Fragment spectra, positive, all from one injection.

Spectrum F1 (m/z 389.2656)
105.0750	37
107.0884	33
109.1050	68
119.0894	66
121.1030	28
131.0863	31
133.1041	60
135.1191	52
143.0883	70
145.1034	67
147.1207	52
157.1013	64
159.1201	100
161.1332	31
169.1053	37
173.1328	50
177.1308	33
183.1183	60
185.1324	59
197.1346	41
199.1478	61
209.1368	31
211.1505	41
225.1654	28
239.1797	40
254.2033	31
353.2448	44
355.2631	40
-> Ion formula C24H37O4+; adduct and structure open. This scan alone may not settle the call. Much of the strong signal is not assigned to this ion. tR 5.1 min.

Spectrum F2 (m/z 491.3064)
84.0860	10
86.1007	12
116.0744	11
128.0713	8	C6H10NO2+
128.1090	7
130.0890	9
166.1602	9	C11H20N+
183.1870	20	C11H23N2+
192.1382	6	C12H18NO+
201.1261	5
210.1490	11	C12H20NO2+
229.1528	7
234.1483	100	C14H20NO2+
235.1516	20
255.1701	37	C13H23N2O3+
259.1316	5	C16H19O3+
262.1427	14	C15H20NO3+
304.1503	5
327.1960	17	C21H27O3+
342.2055	6	C21H28NO3+
360.2145	4
361.2200	4
389.2044	6
404.2226	10
405.2334	8
447.2447	6
465.2470	6
473.2972	18
-> Ion C27H43N2O6+, likely [M+H]+ of C27H42N2O6; structure open. Estimated probability 0.74. tR 5.1 min.

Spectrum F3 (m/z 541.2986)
116.0728	14
120.0839	11
122.0643	5
138.0945	73
140.1105	11
207.1484	22	C12H19N2O+
208.1543	4
235.1467	9	C18H19+
251.1761	100	C14H23N2O2+
252.1800	16
253.1917	5	C14H25N2O2+
263.1397	17	C14H19N2O3+
279.1687	37
280.1714	13
285.1596	7	C17H21N2O2+
398.2431	11	C23H32N3O3+
426.2331	6
465.2513	6	C26H33N4O4+ (loss of C3H8O2)
541.2977	7	C29H41N4O6+ precursor
-> Ion C29H41N4O6+, likely [M+H]+ of C29H40N4O6; structure open. Estimated probability 0.71. tR 5.1 min.

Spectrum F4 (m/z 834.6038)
337.2539	4	C24H33O+
353.2435	5
355.2609	37
356.2625	9
371.2549	10
373.2724	60	C24H37O3+
374.2752	13
389.2654	12
391.2816	36
392.2848	8
426.3182	15	C31H40N+
429.2577	42	C33H33+
430.2601	6
431.2748	100	C33H35+
632.4105	24
632.9169	15
633.4131	6
-> Best ion formula, uncertain: C48H84NO10+. This ion alone may not settle the call. Estimated probability 0.82. tR 5.2 min.

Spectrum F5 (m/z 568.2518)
345.2042	12
429.2227	100	C23H34NaO6+
430.2268	21
488.2932	4
565.3621	4
-> Ion C26H43NNaO9S+, likely [M+Na]+ of C26H43NO9S; structure open. This ion alone may not settle the call. Estimated probability 0.88. tR 5.2 min.

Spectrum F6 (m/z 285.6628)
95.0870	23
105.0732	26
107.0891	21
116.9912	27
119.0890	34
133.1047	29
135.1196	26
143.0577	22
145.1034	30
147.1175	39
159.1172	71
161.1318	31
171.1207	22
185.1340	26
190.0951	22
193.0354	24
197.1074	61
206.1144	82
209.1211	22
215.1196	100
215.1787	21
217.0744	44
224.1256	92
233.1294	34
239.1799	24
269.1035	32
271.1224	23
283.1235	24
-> No confident match or formula. tR 5.2 min.

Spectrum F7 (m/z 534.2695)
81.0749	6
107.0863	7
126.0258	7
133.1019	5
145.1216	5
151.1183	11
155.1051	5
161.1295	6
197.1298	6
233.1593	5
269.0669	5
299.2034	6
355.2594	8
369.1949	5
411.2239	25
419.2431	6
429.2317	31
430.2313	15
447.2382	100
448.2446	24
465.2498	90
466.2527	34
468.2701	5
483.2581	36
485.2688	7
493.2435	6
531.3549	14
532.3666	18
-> Low-mass fragments fit 133.1019 C10H13+, 107.0863 C8H11+. tR 5.2 min.

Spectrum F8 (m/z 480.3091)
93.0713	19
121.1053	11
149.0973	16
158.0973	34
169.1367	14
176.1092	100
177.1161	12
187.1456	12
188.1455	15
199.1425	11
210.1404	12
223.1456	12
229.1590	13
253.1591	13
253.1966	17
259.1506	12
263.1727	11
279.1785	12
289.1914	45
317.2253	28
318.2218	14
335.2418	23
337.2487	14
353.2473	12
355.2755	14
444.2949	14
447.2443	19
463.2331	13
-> Best ion formula, uncertain: C27H46NO4S+. This scan alone may not settle the call. tR 5.2 min.

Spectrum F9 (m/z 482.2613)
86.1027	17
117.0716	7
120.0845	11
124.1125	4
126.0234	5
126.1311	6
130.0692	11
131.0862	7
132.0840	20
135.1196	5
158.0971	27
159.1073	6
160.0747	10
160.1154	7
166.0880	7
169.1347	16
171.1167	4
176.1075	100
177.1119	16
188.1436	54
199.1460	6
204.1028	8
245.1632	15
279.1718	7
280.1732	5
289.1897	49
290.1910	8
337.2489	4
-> Low-mass fragments fit 169.1347 C9H17N2O+, 158.0971 C11H12N+, 131.0862 C10H11+. tR 5.3 min.

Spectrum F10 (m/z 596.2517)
126.0226	19	C2H8NO3S+
180.1026	62	C10H14NO2+
181.1072	14
183.1187	14
190.9550	23
199.1474	12	C15H19+
201.1653	12	C15H21+
208.0633	58	C7H14NO4S+
211.1490	13	C16H19+
213.1643	28	C16H21+
227.1399	52
239.1235	12
241.1566	12
241.1938	15	C18H25+
263.1798	12	C20H23+
303.1698	13
316.1563	13
317.2260	12	C24H29+
319.2377	26
335.2404	40	C21H35OS+
336.2433	21	C24H32O+•
337.2496	82
338.2501	23
345.1737	15
460.2523	21
462.2647	100
463.2661	62
478.2548	39	C26H38O8+•
-> [M+H]+ of C26H45NO10S2; a weak lead is 3-Sulfocholyltaurine, CC(CCC(=O)NCCS(=O)(=O)O)C1CCC2C3C(O)CC4CC(OS(=O)(=O)O)CCC4(C)C3CC(O)C12C or something close to it. Class: Steroids and steroid derivatives. Estimated probability 0.50. tR 5.3 min.
Possible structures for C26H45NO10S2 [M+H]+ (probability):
3-Sulfocholyltaurine, CC(CCC(=O)NCCS(=O)(=O)O)C1CCC2C3C(O)CC4CC(OS(=O)(=O)O)CCC4(C)C3CC(O)C12C 0.34
CC(CCC(=O)NCCS(=O)(=O)O)C1CCC2C3C(OS(=O)(=O)O)CC4CC(O)CCC4(C)C3CC(O)C12C 0.06
not listed 0.60

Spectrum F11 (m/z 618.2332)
146.0635	23	C6H12NOS+
148.0051	100	C2H7NNaO3S+
179.9825	16
228.0332	14	C9H10NO4S+
265.1346	43
266.1404	22
331.9510	23
351.9480	14
359.2267	14	C19H35O4S+
393.2389	52
395.2512	75
411.2453	43
412.2544	19
413.2557	13
431.2742	14	C24H40NaO5+
464.2578	20
477.9836	18
484.2491	89
485.2613	19
500.2281	16
501.2378	17
502.2574	44
503.2666	36
518.2577	17
520.2673	79
536.2617	40
540.0088	63
558.0209	25
-> Best ion formula, uncertain: C26H45NNaO10S2+. Class: Steroids and steroid derivatives. Estimated probability 0.78. tR 5.3 min.

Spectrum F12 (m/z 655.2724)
121.1019	2	C9H13+
145.1042	1
177.0507	4	C5H9N2O5+
180.1023	1	C10H14NO2+
187.1501	2
228.2320	2
239.1219	1
247.0915	1	C9H15N2O6+
291.1915	2	C13H27N2O5+
300.1215	1
319.2386	1
321.1846	2	C22H25O2+
337.2532	3	C24H33O+
355.2610	2
401.0979	1	C19H17N2O8+
425.1625	1
431.2717	2
465.2454	2
518.2266	2	C29H32N3O6+
534.2236	1	C29H32N3O7+
536.2202	1	C32H30N3O5+
537.2294	1
538.2343	2	C32H32N3O5+
542.2453	2	C35H32N3O3+
596.2646	1
638.1691	2
653.3663	1
655.2753	100	C36H39N4O8+ precursor
-> Best ion formula, uncertain: C36H39N4O8+. This scan alone may not settle the call. Estimated probability 0.76. tR 5.4 min.

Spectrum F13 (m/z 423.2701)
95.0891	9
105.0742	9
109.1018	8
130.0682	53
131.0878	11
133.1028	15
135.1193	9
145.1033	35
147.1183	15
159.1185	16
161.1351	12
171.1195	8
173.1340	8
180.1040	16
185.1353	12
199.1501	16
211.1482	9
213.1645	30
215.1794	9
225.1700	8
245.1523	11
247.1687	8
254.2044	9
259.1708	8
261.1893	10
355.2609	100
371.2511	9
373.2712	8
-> Best ion formula, uncertain: C24H39O6+. This scan alone may not settle the call. tR 5.4 min.

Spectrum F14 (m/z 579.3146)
109.0630	7
116.0751	16
120.0821	12	C8H10N+
132.0812	9	C9H10N+
160.0778	6
169.1370	22
176.1060	30
188.1438	15	C13H18N+
203.1198	13	C12H15N2O+
227.1424	8	C16H19O+
245.1673	23
246.1655	6
263.1344	31	C9H19N4O5+
273.1579	6
285.1905	5	C13H25N4O3+
289.1886	100	C12H25N4O4+
290.1907	22
291.1977	8	C18H27O3+
317.1869	41	C18H25N2O3+
322.2587	7
323.1691	9
355.2552	16
447.2387	13	C26H31N4O3+
463.2285	8
465.2424	10
507.2998	5	C29H39N4O4+ (loss of C3H4O2)
576.3777	22
577.3655	17
-> Ion C32H43N4O6+, likely [M+H]+ of C32H42N4O6; structure open. Estimated probability 0.77. tR 5.4 min.

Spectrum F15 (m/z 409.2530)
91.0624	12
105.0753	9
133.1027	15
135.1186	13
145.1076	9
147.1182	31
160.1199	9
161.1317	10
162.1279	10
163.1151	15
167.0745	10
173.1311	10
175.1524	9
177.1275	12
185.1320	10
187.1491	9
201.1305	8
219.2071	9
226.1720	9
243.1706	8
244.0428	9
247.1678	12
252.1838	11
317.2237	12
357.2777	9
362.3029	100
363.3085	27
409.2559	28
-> Low-mass fragments fit 162.1279 C11H16N+, 147.1182 C11H15+, 145.1076 C5H13N4O+, 133.1027 C10H13+. tR 5.4 min.

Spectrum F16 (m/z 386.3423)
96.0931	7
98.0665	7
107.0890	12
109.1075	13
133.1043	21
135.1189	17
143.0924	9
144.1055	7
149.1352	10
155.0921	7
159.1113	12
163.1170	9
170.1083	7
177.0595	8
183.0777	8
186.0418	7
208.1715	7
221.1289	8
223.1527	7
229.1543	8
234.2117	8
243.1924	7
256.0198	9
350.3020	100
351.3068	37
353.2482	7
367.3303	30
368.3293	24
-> Best ion formula, uncertain: C22H45N2O3+. The selected precursor is its M+1 isotope peak. tR 5.4 min.

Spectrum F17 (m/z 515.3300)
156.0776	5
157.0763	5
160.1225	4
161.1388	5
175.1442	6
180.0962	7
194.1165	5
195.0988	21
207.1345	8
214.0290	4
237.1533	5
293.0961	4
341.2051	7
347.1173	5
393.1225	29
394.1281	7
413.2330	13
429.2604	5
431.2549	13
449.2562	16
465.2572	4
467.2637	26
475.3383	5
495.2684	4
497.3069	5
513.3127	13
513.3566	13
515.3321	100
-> Low-mass fragments fit 161.1388 C6H17N4O+. tR 5.4 min.

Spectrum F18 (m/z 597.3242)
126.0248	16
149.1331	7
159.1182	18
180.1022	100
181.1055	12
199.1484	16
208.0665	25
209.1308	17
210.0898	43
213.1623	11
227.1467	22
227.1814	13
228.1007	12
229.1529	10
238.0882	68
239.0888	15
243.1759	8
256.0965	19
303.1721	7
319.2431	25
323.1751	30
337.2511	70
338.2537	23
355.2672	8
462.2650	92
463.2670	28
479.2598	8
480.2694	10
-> Low-mass fragments fit 159.1182 C12H15+, 149.1331 C11H17+. tR 5.5 min.

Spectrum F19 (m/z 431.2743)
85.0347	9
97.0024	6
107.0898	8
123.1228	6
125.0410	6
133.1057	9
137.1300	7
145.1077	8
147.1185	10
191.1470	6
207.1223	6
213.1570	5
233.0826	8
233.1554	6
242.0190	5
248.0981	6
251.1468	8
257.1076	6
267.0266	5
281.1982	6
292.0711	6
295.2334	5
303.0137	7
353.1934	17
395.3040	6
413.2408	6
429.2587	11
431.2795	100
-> Ion formula C24H40NaO5+; adduct and structure open. This scan alone may not settle the call. tR 5.5 min.

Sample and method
Sample origin: Mus musculus
Mass spectrometer: maXis 4G
Sample: extract: methanol-water (7:3); material: feces; treatment: vehicle; time: time point 1
Study: Bile acids gavage experiment
Tags: bile acids, mice
